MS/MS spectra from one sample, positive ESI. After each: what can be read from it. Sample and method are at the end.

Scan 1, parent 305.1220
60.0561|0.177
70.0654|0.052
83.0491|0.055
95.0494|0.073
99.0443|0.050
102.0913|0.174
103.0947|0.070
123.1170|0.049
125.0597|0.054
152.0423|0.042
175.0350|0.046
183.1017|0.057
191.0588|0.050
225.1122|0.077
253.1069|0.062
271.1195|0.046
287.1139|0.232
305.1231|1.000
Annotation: Mass differences fit C6H12O6 to 125.0597. Low-mass fragments fit 123.1170 C9H15+, 70.0654 C4H8N+. No formula scored well. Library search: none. tR 42 s.

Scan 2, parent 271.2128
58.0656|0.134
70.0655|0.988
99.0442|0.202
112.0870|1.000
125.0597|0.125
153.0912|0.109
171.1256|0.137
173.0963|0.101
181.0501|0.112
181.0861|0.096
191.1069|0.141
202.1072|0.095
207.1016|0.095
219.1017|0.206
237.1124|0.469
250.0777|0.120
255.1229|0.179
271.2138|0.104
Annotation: Low-mass fragments fit 70.0655 C4H8N+, 58.0656 C3H8N+. No formula scored well. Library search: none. tR 104 s.

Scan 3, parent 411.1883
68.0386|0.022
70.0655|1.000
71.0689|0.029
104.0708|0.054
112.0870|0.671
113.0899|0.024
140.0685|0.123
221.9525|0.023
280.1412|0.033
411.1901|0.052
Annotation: Low-mass fragments fit 104.0708 C4H10NO2+, 70.0655 C4H8N+. No formula scored well. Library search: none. tR 34 s.

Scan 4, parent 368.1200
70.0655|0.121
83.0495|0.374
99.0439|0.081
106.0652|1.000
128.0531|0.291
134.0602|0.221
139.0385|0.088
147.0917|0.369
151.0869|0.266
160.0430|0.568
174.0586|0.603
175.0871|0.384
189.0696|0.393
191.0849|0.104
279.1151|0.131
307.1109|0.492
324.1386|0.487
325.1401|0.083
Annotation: Low-mass fragments fit 147.0917 C9H11N2+, 106.0652 C7H8N+, 70.0655 C4H8N+. No formula scored well. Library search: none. tR 82 s.

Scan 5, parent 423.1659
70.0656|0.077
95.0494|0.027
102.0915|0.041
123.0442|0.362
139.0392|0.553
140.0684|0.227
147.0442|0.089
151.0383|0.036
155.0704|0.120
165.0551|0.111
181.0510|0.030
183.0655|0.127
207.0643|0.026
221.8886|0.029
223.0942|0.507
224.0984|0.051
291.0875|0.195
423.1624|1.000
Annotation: Low-mass fragments fit 70.0656 C4H8N+. Ranked ion formulas (unconfirmed): C22H23N4O5+, score 0.27. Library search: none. tR 91 s.

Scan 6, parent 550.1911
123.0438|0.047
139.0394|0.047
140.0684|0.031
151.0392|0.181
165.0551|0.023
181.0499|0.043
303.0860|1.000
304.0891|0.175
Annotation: Ranked ion formulas (unconfirmed): C26H32NO12+, score 0.57. Top candidate: [M+NH4]+ of C26H28O12. Under C26H32NO12+: assigned ions: 303.0860 C16H15O6+, 181.0499 C9H9O4+, 151.0392 C8H7O3+, 139.0394 C7H7O3+, 123.0438 C7H7O2+. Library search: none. tR 87 s.

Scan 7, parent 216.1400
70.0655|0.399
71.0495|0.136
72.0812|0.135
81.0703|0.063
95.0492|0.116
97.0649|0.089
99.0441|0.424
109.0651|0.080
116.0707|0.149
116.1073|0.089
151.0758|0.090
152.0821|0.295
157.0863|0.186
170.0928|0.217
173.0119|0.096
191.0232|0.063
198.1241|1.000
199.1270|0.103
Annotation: Low-mass fragments fit 81.0703 C6H9+, 72.0812 C4H10N+, 70.0655 C4H8N+. No formula scored well. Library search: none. tR 28 s.

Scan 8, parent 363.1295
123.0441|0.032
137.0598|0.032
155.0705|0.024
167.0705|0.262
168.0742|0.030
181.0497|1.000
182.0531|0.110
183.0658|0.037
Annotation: C15H23O10+; most likely C15H22O10 as [M+H]+. No structure assigned. tR 90 s.
Peak assignments: 167.0705 C9H11O3+; 181.0497 C9H9O4+
Candidates for C15H22O10 [M+H]+, with the chance of each: 2,3,4,5,6-pentahydroxyhexyl 4-hydroxy-3,5-dimethoxybenzoate, COc1cc(C(=O)OCC(O)C(O)C(O)C(O)CO)cc(OC)c1O 0.49; COc1cc(C(=O)C(O)C(O)C(O)C(O)C(O)CO)cc(OC)c1O (in silico) 0.04; not listed 0.47

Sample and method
Species: Homo sapiens
MS platform: Q Exactive
Method: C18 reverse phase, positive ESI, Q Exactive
Extract: ethanol-water (9:1)
Time: day 2
Material: oral cavity swab
Tags: SEED, untargeted metabolomics, fecal
Repository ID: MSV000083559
